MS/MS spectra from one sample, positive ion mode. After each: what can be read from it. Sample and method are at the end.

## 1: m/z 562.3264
104.1101	5
195.0411	1
306.0068	4
441.2090	4
452.1637	2
502.2730	3	C23H46KNO6P+ loss of C3H8O
503.2546	36	C23H45KO7P+ loss of C3H9N
521.2519	5
560.5381	10
562.3286	100	precursor
ID: Likely the lipid LPC 18:0 (C26H54NO7P, [M+K]+). Another ion of the same compound would help confirm this. Estimated probability 0.75. Observed at 137 s.

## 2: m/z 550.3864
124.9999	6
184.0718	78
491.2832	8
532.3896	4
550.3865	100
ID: Composition C28H57NO7P+; not identified further. A better scan would help confirm this. Observed at 142 s.

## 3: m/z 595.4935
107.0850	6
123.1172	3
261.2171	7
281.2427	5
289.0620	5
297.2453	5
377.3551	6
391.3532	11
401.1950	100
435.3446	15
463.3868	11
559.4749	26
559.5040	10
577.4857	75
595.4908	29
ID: Composition C36H67O6+; not identified further. A better scan would help confirm this. Observed at 154 s.

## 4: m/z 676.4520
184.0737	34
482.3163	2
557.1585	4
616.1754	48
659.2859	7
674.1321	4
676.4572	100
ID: Best ion formula, uncertain: C35H67NO9P+. Observed at 155 s.

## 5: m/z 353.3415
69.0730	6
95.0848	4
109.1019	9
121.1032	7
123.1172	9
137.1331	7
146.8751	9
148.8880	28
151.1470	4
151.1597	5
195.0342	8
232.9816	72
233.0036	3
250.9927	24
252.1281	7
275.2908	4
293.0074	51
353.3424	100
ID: Fragments with one fitting formula: 137.1331 C10H17+, 123.1172 C9H15+, 109.1019 C8H13+. Formula: undetermined. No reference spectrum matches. Observed at 164 s.

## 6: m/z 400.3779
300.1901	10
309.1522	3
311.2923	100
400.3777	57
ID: Composition C24H50NO3+; not identified further. Observed at 175 s.

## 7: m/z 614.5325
83.0872	4
119.0830	8
245.2324	41
263.2360	35
281.0109	4
281.2483	100	C18H33O2+
299.2598	22	C18H35O3+
299.2892	4
317.2701	94	C18H37O4+
561.4906	23	C36H65O4+ loss of 2 H2O + NH3
579.4794	12
579.4969	20	C36H67O5+ loss of H2O + NH3
597.5101	81	C36H69O6+ loss of NH3
614.5389	57	precursor
ID: C36H72NO6+; most likely C36H68O6 as [M+NH4]+. No structure assigned. Estimated probability 0.89. Observed at 179 s.

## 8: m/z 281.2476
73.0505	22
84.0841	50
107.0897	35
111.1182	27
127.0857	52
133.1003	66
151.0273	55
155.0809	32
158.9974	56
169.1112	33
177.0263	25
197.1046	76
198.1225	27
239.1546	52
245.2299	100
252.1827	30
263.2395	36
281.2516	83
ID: Best ion formula, uncertain: C18H33O2+. Observed at 179 s.

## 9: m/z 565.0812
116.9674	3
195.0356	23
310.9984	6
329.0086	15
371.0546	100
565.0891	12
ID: Tentative formulas, best first: C27H22N2O8PS+ (100% of fragment height). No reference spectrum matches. Observed at 183 s.

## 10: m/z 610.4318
141.0215	2
151.0745	42
151.0873	12
194.0637	3
217.0826	2
417.3735	65	C28H49O2+
417.4009	21
434.3649	20	C27H48NO3+
441.3678	3
482.3774	16	C32H50O3+•
513.3981	12
557.3934	41	C30H55NO8+•
610.4317	100	precursor
ID: Best ion formula, uncertain: C34H60NO8+. Likely class: Prenol lipids. A better scan would help confirm this. Estimated probability 0.83. Observed at 183 s.

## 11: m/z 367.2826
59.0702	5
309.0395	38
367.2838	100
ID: Composition C20H40NaO4+; not identified further. Another ion of the same compound would help confirm this. Observed at 185 s.

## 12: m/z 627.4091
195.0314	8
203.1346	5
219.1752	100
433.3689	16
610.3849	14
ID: Precursor loses NH3 to 610.3849. Tentative formulas, best first: C39H55N4OS+ (100% of fragment height). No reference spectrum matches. Observed at 186 s.

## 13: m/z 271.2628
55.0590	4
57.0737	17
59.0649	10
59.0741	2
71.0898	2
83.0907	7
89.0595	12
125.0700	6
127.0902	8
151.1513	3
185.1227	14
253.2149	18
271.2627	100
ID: Best ion formula, uncertain: C17H35O2+. Observed at 192 s.

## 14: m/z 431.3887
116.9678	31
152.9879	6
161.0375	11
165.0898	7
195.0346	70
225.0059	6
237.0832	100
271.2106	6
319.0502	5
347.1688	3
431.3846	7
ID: Best ion formula, uncertain: C29H51O2+. Much of the strong signal is not assigned to this ion. Observed at 195 s.

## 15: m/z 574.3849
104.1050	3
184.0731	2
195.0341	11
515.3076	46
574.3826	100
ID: Composition C28H58NNaO7P+; not identified further. Observed at 198 s.

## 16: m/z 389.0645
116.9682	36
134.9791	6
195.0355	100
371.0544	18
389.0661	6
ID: Possibly a dimer of the ion at 195.0355. Precursor loses H2O to 371.0544. Formula: undetermined. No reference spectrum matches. Observed at 202 s.

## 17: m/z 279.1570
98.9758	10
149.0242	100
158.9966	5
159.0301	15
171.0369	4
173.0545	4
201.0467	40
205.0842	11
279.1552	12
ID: Likely calcium adduct ion: CaC10H27N2O4+. Estimated probability 0.73. Observed at 204 s.

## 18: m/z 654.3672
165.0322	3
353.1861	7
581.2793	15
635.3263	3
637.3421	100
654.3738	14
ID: Precursor loses NH3 to 637.3421. Formula: undetermined. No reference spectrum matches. Observed at 205 s.

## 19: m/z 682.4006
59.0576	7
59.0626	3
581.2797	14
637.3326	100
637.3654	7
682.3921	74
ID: Tentative formulas, best first: C32H60NO14+ (79% of fragment height). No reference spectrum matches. Observed at 206 s.

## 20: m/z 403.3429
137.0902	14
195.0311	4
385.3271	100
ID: Best ion formula, uncertain: C23H47O5+. A better scan would help confirm this. Observed at 208 s.

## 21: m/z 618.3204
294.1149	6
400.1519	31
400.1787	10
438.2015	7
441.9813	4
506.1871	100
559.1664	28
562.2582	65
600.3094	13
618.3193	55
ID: Precursor loses H2O to 600.3094, C4H8 to 562.2582. Formula: undetermined. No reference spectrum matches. Observed at 211 s.

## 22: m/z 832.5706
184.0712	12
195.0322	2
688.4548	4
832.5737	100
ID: Best ion formula, uncertain: C44H83NO11P+. Observed at 236 s.

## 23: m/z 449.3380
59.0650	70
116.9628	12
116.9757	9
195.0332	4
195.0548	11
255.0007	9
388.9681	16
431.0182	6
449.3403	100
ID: Best ion formula, uncertain: C29H46NaO2+. Another ion of the same compound would help confirm this. Observed at 245 s.

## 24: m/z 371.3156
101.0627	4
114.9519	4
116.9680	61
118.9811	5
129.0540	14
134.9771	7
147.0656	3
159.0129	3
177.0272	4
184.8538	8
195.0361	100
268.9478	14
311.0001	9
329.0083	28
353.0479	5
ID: Composition C22H43O4+; not identified further. A better scan would help confirm this. Much of the strong signal is not assigned to this ion. Observed at 252 s.

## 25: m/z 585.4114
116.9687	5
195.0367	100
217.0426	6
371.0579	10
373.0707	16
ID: Tentative formulas, best first: C29H62O9P+ (57% of fragment height). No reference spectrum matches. Observed at 268 s.

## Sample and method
Organism: Homo sapiens
Method: QTOF positive mode
Material: plasma
Dataset: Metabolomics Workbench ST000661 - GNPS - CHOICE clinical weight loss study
Tags: Metabolomics Workbench, ST000661, MS analysis
